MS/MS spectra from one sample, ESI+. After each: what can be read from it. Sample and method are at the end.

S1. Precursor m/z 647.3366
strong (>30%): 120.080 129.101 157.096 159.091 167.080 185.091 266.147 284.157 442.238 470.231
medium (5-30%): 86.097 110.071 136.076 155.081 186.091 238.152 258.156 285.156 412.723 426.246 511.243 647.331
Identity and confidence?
Fragments with one fitting formula: 86.097 C5H12N+. Possible markers: 86.097 (leucine or isoleucine immonium). No confident formula. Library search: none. Retention time: 223 s.

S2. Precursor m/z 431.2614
strong (>30%): 159.090 [C10H11N2+] 170.057 200.142 [C14H18N+] 272.174 [C16H22N3O+ (loss of C7H13NO3)]
medium (5-30%): 84.081 [C5H10N+] 86.096 [C5H12N+] 120.079 129.101 130.064 [C9H8N+] 132.081 [C9H10N+] 136.076 [C8H10NO+] 141.101 [C7H13N2O+] 144.082 [C10H10N+] 145.075 [C9H9N2+] 187.084 [C11H11N2O+] 188.087 198.126 [C14H16N+] 227.153 [C15H19N2+] 255.150 [C16H19N2O+ (loss of C7H16N2O3)] 256.149 273.176 283.141
Which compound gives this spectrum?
Tentatively CCC(C)C(NC(=O)C(N)Cc1c[nH]c2ccccc12)C(=O)NC(CC(C)C)C(=O)O or a related isomer (C23H34N4O4, [M+H]+). (p = 0.52). Retention time: 238 s.
Chance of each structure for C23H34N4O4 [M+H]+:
- CCC(C)C(NC(=O)C(N)Cc1c[nH]c2ccccc12)C(=O)NC(CC(C)C)C(=O)O: 13%
- CCC(C)C(NC(=O)C(CC(C)C)NC(=O)C(N)Cc1c[nH]c2ccccc12)C(=O)O: 11%
- CCC(C)C(NC(=O)C(NC(=O)C(N)Cc1c[nH]c2ccccc12)C(C)CC)C(=O)O: 9%
- CC(C)CC(NC(=O)C(CC(C)C)NC(=O)C(N)Cc1c[nH]c2ccccc12)C(=O)O: 9%
- not listed: 58%

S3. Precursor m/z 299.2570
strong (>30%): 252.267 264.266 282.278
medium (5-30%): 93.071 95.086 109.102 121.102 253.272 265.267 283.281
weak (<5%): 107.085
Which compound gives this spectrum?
Fragments with one fitting formula: 109.102 C8H13+, 95.086 C7H11+, 93.071 C7H9+. No confident formula. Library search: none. Retention time: 374 s.

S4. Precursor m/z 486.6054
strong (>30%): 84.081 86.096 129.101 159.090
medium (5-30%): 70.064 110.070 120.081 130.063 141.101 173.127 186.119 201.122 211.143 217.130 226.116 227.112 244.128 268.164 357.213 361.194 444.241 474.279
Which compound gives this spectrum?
Fragments with one fitting formula: 86.096 C5H12N+, 84.081 C5H10N+, 70.064 C4H8N+. Possible markers: 86.096 (leucine or isoleucine immonium), 84.081 (lysine or pipecolate immonium). No confident formula. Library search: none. Retention time: 238 s.

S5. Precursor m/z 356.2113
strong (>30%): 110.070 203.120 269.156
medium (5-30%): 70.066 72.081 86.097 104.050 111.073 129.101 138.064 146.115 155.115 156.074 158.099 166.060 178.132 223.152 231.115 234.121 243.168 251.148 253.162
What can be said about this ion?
Fragments with one fitting formula: 86.097 C5H12N+, 72.081 C4H10N+, 70.066 C4H8N+. No confident formula. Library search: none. Retention time: 221 s.

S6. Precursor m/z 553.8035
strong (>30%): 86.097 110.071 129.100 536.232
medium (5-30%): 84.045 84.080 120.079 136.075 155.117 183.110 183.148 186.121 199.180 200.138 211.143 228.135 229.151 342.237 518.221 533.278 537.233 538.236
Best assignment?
Fragments with one fitting formula: 86.097 C5H12N+, 84.080 C5H10N+, 84.045 C4H6NO+. Possible markers: 86.097 (leucine or isoleucine immonium), 84.080 (lysine or pipecolate immonium). No confident formula. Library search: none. Retention time: 242 s.

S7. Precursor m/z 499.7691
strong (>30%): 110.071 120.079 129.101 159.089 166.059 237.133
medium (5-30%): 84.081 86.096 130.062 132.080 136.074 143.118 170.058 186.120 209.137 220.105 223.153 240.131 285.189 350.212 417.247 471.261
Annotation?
Fragments with one fitting formula: 86.096 C5H12N+, 84.081 C5H10N+. Possible markers: 86.096 (leucine or isoleucine immonium), 84.081 (lysine or pipecolate immonium). No confident formula. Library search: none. Retention time: 227 s.

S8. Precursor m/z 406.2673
strong (>30%): 120.080 233.163 [C14H21N2O+ (loss of C8H15NO3)]
medium (5-30%): 86.096 [C5H12N+] 121.083 146.117 [C7H16NO2+] 234.167
weak (<5%): 259.198 [C13H27N2O3+ (loss of C9H9NO)]
What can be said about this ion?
C22H36N3O4+; most likely C22H35N3O4 as [M+H]+. No structure assigned. Likely class: Polypeptides. A better scan would help confirm this. (p = 0.92). Retention time: 261 s.

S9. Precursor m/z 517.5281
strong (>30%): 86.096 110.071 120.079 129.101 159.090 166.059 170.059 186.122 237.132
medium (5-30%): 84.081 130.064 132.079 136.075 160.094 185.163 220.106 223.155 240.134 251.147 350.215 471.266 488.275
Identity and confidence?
Fragments with one fitting formula: 86.096 C5H12N+, 84.081 C5H10N+. Possible markers: 86.096 (leucine or isoleucine immonium), 84.081 (lysine or pipecolate immonium). No confident formula. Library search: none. Retention time: 233 s.

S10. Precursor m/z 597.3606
strong (>30%): 180.101 [C10H14NO2+]
medium (5-30%): 181.104 303.168
weak (<5%): 305.181 [C12H25N4O5+]
Best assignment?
Tentatively Stercobilinogen, CCC1C(=O)NC(Cc2[nH]c(Cc3[nH]c(CC4NC(=O)C(C)C4CC)c(C)c3CCC(=O)O)c(CCC(=O)O)c2C)C1C (C33H48N4O6, [M+H]+). Likely class: Tetrapyrroles and derivatives. (p = 0.70). Retention time: 326 s.
Chance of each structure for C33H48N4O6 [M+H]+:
- Stercobilinogen, CCC1C(=O)NC(Cc2[nH]c(Cc3[nH]c(CC4NC(=O)C(C)C4CC)c(C)c3CCC(=O)O)c(CCC(=O)O)c2C)C1C: 70%
- not listed: 30%

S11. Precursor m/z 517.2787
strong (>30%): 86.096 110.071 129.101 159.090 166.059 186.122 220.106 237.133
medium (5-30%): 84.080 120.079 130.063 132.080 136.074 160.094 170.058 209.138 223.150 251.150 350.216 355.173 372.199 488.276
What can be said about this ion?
Fragments with one fitting formula: 86.096 C5H12N+, 84.080 C5H10N+. Possible markers: 86.096 (leucine or isoleucine immonium), 84.080 (lysine or pipecolate immonium). No confident formula. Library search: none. Retention time: 231 s.

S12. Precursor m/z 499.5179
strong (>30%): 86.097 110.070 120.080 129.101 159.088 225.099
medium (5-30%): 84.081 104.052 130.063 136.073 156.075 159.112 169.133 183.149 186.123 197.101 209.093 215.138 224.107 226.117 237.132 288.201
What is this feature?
Fragments with one fitting formula: 86.097 C5H12N+, 84.081 C5H10N+. Possible markers: 86.097 (leucine or isoleucine immonium), 84.081 (lysine or pipecolate immonium). Formula candidates: C31H67N2O2+, score 0.09. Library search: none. Retention time: 229 s.

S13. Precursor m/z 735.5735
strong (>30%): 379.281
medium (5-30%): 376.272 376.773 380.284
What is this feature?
Composition C42H80NaO8+; not identified further. A better scan would help confirm this. (p = 0.90). Retention time: 487 s.

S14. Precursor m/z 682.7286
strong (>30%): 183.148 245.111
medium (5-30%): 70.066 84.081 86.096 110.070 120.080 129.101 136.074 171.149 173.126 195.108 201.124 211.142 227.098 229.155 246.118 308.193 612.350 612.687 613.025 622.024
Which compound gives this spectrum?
Fragments with one fitting formula: 86.096 C5H12N+, 84.081 C5H10N+, 70.066 C4H8N+. Possible markers: 86.096 (leucine or isoleucine immonium), 70.066 (proline immonium). No confident formula. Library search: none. Retention time: 250 s.

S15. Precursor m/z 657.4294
strong (>30%): 159.091 [C10H11N2+] 272.175 [C16H22N3O+] 413.251
medium (5-30%): 86.096 [C5H12N+] 110.069 [C5H8N3+] 129.100 130.064 [C9H8N+] 132.081 [C9H10N+] 141.101 [C7H13N2O+] 160.095 187.085 [C11H11N2O+] 199.179 [C11H23N2O+] 227.172 [C12H23N2O2+] 237.132 273.175 300.170 [C17H22N3O2+] 301.172 368.232 [C22H30N3O2+] 414.253 415.258 [C24H35N2O4+] 431.262 458.305 [C25H40N5O3+ (loss of C10H17NO3)]
Which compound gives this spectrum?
C35H57N6O6+; most likely C35H56N6O6 as [M+H]+. No structure assigned. (p = 0.89). Retention time: 282 s.

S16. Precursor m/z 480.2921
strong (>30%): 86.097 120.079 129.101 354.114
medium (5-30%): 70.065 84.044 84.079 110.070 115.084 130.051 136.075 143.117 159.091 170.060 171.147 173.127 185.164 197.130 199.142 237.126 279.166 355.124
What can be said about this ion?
Fragments with one fitting formula: 86.097 C5H12N+, 84.079 C5H10N+, 70.065 C4H8N+. Possible markers: 86.097 (leucine or isoleucine immonium). No confident formula. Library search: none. Retention time: 229 s.

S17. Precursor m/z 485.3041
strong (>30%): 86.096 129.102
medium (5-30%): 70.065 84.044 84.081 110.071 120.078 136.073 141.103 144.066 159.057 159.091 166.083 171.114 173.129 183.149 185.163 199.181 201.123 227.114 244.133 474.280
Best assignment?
Fragments with one fitting formula: 86.096 C5H12N+, 84.081 C5H10N+, 70.065 C4H8N+. Possible markers: 86.096 (leucine or isoleucine immonium), 84.081 (lysine or pipecolate immonium). No confident formula. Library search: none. Retention time: 236 s.

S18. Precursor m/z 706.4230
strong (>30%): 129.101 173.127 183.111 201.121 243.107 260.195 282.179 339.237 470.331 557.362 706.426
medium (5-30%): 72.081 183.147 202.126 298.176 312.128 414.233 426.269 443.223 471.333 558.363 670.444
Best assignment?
Precursor loses HCl to 670.444. Fragments with one fitting formula: 72.081 C4H10N+. Formula candidates: C35H61N3NaO10+, score 0.13. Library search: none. Retention time: 242 s.

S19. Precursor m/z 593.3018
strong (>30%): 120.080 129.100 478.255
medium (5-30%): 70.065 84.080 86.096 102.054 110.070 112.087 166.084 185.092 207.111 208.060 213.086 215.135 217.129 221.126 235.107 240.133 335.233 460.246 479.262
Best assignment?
Fragments with one fitting formula: 102.054 C4H8NO2+, 86.096 C5H12N+, 84.080 C5H10N+, 70.065 C4H8N+. Possible markers: 86.096 (leucine or isoleucine immonium), 84.080 (lysine or pipecolate immonium). No confident formula. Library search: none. Retention time: 230 s.

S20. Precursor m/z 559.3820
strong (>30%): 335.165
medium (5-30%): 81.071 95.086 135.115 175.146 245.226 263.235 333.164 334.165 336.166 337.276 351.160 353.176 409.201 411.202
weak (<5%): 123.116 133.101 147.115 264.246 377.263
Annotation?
Fragments with one fitting formula: 95.086 C7H11+, 81.071 C6H9+. No confident formula. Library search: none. Retention time: 460 s.

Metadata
Organism: Mus musculus
Acquired on: impact
Preparation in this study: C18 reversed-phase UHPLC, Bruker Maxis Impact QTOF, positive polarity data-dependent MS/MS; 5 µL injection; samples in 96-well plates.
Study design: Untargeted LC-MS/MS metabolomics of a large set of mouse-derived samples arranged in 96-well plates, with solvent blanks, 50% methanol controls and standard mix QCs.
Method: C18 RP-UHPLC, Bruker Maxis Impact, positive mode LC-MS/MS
